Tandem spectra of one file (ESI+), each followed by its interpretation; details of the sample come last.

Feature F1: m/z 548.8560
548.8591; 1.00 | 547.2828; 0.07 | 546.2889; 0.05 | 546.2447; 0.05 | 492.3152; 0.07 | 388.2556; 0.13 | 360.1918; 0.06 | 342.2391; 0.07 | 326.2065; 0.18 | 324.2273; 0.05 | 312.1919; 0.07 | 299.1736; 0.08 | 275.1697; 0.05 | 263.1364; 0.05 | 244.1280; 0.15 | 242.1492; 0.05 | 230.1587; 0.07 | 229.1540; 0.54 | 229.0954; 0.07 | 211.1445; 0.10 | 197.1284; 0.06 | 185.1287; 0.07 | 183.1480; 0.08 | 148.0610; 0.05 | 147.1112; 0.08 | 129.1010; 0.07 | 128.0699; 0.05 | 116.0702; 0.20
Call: By mass alone: 116.0702 C5H10NO2+. tR 6.0 min.

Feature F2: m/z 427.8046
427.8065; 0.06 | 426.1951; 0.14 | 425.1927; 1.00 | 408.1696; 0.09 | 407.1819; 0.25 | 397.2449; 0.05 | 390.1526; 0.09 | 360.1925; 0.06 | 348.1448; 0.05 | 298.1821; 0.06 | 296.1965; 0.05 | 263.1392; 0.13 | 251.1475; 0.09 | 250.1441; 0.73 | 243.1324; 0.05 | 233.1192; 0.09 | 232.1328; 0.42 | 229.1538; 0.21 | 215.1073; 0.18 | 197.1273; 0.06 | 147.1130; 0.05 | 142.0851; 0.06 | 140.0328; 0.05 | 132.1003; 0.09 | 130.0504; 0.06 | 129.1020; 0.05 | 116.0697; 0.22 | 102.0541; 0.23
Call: By mass alone: 116.0697 C5H10NO2+, 102.0541 C4H8NO2+. tR 6.2 min.

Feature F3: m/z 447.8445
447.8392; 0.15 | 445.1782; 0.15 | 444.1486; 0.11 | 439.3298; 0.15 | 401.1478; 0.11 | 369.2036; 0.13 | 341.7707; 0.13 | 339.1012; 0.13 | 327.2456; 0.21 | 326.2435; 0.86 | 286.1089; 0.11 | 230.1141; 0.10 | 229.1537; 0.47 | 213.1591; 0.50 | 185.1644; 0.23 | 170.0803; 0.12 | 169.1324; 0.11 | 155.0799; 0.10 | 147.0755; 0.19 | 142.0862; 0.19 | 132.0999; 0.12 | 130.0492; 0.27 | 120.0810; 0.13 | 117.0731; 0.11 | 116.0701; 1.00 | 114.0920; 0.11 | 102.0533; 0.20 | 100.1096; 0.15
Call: By mass alone: 116.0701 C5H10NO2+, 102.0533 C4H8NO2+, 100.1096 C6H14N+. tR 6.2 min.

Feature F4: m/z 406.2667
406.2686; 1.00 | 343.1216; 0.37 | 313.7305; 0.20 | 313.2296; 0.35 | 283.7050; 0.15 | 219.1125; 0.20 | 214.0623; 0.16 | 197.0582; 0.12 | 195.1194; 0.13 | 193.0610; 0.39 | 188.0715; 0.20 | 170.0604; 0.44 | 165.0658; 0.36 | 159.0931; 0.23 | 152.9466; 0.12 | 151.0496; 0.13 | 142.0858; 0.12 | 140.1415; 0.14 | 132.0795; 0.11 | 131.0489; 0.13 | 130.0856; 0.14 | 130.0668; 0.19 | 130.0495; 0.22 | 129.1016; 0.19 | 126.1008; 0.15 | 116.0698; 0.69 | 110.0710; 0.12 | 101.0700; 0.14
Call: By mass alone: 140.1415 C9H18N+, 116.0698 C5H10NO2+, 101.0700 C4H9N2O+. tR 6.2 min.

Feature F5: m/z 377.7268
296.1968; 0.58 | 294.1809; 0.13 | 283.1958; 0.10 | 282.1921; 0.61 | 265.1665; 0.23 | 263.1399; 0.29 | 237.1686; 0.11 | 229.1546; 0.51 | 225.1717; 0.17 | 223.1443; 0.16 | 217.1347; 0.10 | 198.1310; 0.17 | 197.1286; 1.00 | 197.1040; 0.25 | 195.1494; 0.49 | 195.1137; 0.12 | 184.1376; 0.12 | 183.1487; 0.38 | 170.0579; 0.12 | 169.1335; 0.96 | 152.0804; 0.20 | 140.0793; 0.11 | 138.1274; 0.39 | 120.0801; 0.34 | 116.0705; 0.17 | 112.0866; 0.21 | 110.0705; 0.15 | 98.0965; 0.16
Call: By mass alone: 138.1274 C9H16N+, 116.0705 C5H10NO2+, 98.0965 C6H12N+. tR 6.0 min.

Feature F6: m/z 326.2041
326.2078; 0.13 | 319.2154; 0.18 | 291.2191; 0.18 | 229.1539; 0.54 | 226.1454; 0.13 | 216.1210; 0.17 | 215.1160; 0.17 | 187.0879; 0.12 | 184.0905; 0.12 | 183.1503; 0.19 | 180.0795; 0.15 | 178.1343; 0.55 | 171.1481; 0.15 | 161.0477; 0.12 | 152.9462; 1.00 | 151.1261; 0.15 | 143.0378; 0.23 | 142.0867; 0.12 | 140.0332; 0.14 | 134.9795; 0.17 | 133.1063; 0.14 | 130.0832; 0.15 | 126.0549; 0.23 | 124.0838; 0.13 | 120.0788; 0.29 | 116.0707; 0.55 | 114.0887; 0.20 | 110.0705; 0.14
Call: C16H28N3O4+; most likely C16H27N3O4 as [M+H]+. No structure assigned. A better scan would help confirm this. Confidence 0.71. tR 6.1 min.
Fragment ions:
- 110.0705 C5H8N3+
- 116.0707 C5H10NO2+
- 126.0549 C6H8NO2+
- 140.0332 C6H6NO3+ loss of C10H22N2O
- 142.0867 C7H12NO2+ loss of C9H16N2O2
- 171.1481 C9H19N2O+ loss of C7H9NO3
- 180.0795 C13H10N+ loss of C3H18N2O4
- 183.1503 C10H19N2O+ loss of C6H9NO3
- 215.1160 C13H15N2O+ loss of C3H13NO3
- 216.1210 C10H18NO4+ loss of C6H10N2
- 229.1539 C11H21N2O3+ loss of C5H7NO
- 326.2078 precursor

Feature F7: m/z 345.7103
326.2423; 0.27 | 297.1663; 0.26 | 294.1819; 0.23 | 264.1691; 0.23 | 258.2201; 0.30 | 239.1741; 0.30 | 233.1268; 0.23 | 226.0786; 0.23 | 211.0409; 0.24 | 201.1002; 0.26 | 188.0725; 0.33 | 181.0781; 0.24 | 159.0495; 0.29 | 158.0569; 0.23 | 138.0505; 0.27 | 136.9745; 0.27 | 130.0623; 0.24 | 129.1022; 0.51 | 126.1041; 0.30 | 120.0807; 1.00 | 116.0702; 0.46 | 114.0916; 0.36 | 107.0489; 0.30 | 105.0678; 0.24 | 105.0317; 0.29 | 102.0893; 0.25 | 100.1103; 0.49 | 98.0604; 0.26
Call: By mass alone: 116.0702 C5H10NO2+, 100.1103 C6H14N+. tR 6.1 min.

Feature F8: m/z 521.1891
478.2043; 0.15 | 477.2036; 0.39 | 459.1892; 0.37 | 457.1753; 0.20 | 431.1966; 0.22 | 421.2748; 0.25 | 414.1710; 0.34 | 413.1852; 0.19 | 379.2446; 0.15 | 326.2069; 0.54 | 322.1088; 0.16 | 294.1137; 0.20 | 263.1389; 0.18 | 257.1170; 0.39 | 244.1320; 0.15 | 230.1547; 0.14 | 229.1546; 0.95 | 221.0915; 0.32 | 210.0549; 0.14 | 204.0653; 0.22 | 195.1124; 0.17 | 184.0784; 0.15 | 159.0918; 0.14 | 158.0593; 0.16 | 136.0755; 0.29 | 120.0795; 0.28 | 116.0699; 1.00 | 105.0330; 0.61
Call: Losses from the precursor: CO2 to 477.2036, CH2O2 + H2O to 457.1753. By mass alone: 116.0699 C5H10NO2+. Ranked ion formulas (unconfirmed): C21H33N2O13+ (score 0.14, explains 96%). tR 6.1 min.

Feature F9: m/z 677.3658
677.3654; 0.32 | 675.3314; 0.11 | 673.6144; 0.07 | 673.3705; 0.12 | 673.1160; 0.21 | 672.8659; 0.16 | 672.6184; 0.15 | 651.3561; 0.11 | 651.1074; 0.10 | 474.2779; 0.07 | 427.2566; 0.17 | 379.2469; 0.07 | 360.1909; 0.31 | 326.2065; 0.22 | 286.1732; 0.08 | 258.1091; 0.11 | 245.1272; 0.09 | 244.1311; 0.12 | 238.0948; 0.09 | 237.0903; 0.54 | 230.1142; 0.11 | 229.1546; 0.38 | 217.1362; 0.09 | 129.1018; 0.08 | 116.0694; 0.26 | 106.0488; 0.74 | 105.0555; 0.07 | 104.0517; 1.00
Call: By mass alone: 116.0694 C5H10NO2+, 106.0488 C3H8NO3+. tR 6.2 min.

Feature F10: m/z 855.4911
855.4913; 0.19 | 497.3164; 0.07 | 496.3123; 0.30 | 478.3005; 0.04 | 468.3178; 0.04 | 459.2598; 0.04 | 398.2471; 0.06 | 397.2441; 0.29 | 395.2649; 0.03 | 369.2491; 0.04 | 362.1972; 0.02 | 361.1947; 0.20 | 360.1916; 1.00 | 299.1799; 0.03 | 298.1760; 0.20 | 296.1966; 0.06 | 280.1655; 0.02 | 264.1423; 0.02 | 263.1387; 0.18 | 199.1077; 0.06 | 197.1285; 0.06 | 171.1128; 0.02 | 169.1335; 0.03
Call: [M+H]+ of C43H66N8O10; a weak lead is CC(C)C(NC(=O)C(NC(=O)C1CCCN1C(=O)C(N)C(C)O)C(C)C)C(=O)NC(C(=O)N1CCCC1C(=O)N1CCCC1C(=O)NC(Cc1ccccc1)C(=O)O)C(C)C or something close to it. Likely class: Polypeptides. Confidence 0.62. tR 6.0 min.
Candidates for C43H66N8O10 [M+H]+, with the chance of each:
- CC(C)C(NC(=O)C(NC(=O)C1CCCN1C(=O)C(N)C(C)O)C(C)C)C(=O)NC(C(=O)N1CCCC1C(=O)N1CCCC1C(=O)NC(Cc1ccccc1)C(=O)O)C(C)C, p=62%
- something else, p=38%
Fragment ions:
- 197.1285 C10H17N2O2+
- 199.1077 C9H15N2O3+
- 855.4913 precursor

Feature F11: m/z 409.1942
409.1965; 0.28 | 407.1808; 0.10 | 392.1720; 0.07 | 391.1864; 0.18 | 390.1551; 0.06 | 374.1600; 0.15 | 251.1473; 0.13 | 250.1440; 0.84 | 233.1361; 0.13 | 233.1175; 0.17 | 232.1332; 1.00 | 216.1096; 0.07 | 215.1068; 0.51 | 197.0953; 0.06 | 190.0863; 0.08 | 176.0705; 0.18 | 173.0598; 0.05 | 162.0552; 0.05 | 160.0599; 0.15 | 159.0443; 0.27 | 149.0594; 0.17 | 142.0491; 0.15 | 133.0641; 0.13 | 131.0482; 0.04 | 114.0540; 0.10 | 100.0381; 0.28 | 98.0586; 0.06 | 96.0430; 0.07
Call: C20H29N2O7+; most likely C20H28N2O7 as [M+H]+. No structure assigned. Confidence 0.84. tR 6.0 min.
Candidates, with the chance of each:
- Bacillcoumacin B, CC(=O)NCC(O)C(O)C(=O)NC(CC(C)C)C1Cc2cccc(O)c2C(=O)O1 as [M+H]+, p=6%
- Bacillcoumacin D, CC(C)CC(NC(=O)C(O)C1CCC(=O)O1)C1Cc2cccc(O)c2C(=O)O1 as [M+NH4]+, p=4%
- something else, p=90%
Fragment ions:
- 96.0430 C5H6NO+
- 98.0586 C5H8NO+
- 100.0381 C4H6NO2+
- 114.0540 C5H8NO2+
- 131.0482 C9H7O+
- 133.0641 C9H9O+
- 142.0491 C6H8NO3+
- 149.0594 C9H9O2+
- 159.0443 C10H7O2+
- 160.0599 C6H10NO4+
- 162.0552 C9H8NO2+
- 173.0598 C11H9O2+
- 176.0705 C10H10NO2+
- 190.0863 C11H12NO2+
- 197.0953 C14H13O+
- 215.1068 C14H15O2+ loss of C6H14N2O5
- 232.1332 C14H18NO2+ loss of C6H11NO5
- 233.1175 C14H17O3+ loss of C6H12N2O4
- 250.1440 C14H20NO3+ loss of C6H9NO4
- 374.1600 C20H24NO6+ loss of H2O + NH3
- 391.1864 C20H27N2O6+ loss of H2O
- 392.1720 C20H26NO7+ loss of NH3
- 409.1965 precursor

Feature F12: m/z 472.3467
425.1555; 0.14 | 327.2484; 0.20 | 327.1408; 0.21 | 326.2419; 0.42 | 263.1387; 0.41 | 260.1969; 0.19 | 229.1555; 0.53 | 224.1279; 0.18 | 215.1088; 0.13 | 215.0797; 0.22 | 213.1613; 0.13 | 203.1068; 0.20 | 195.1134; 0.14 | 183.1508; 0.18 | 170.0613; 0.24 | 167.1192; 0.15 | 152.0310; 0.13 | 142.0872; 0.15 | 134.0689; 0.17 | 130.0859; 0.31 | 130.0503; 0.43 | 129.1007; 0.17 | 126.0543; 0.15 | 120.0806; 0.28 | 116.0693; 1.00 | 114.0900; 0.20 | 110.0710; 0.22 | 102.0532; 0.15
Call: By mass alone: 142.0872 C7H12NO2+, 116.0693 C5H10NO2+, 102.0532 C4H8NO2+. tR 6.2 min.

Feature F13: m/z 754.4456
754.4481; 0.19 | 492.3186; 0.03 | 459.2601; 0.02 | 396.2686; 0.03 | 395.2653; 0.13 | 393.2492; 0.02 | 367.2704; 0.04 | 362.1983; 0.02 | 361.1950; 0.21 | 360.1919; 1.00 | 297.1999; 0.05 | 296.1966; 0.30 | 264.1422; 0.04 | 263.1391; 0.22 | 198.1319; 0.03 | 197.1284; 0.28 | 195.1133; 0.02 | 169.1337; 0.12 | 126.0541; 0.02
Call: C39H60N7O8+; most likely C39H59N7O8 as [M+H]+. No structure assigned. Likely class: Polypeptides. Confidence 0.89. tR 6.0 min.
Candidates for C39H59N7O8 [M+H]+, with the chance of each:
- CC(C)C(N)C(=O)N1CCCC1C(=O)NC(C(=O)NC(C(=O)N1CCCC1C(=O)N1CCCC1C(=O)NC(Cc1ccccc1)C(=O)O)C(C)C)C(C)C (in silico), p=12%
- something else, p=88%
Fragment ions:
- 169.1337 C9H17N2O+
- 197.1284 C10H17N2O2+
- 754.4481 precursor

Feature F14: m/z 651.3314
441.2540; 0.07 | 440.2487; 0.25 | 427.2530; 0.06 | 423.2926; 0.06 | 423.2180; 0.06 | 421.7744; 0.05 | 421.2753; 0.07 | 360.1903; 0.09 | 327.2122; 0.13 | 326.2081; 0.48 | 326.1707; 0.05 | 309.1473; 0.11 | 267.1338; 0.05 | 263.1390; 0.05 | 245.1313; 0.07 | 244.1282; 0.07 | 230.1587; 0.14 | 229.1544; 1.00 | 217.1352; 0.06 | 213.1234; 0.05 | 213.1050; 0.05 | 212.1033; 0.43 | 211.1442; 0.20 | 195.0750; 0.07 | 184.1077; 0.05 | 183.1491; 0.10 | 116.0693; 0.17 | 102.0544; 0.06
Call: C30H47N6O10+; most likely C30H46N6O10 as [M+H]+. No structure assigned. A better scan would help confirm this. Confidence 0.88. tR 6.1 min.
Fragment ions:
- 102.0544 C4H8NO2+
- 116.0693 C5H10NO2+
- 183.1491 C10H19N2O+
- 184.1077 C8H14N3O2+
- 195.0750 C9H11N2O3+
- 211.1442 C11H19N2O2+
- 213.1234 C10H17N2O3+
- 229.1544 C11H21N2O3+
- 244.1282 C10H18N3O4+
- 245.1313 C19H17+
- 360.1903 C19H26N3O4+

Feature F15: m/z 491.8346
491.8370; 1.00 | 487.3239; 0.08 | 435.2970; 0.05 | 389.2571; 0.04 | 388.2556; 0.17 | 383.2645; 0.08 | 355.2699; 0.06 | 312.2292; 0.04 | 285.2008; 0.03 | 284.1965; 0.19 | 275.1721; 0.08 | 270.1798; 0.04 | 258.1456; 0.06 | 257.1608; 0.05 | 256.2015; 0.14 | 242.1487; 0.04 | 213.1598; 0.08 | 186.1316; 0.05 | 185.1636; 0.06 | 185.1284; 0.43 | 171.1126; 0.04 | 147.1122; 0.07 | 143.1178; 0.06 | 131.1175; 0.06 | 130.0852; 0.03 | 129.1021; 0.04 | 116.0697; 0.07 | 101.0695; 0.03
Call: By mass alone: 116.0697 C5H10NO2+, 101.0695 C4H9N2O+. tR 6.1 min.

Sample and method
Species: Photorhabdus or Xenorhabdus
Acquired on: impact
Preparation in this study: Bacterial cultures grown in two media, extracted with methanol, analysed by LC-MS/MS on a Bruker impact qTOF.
Method: Bruker impact qTOF LC-MS/MS
Material: bacterial culture extract
Extract: methanol
Data set: PhotoXeno Thai screen
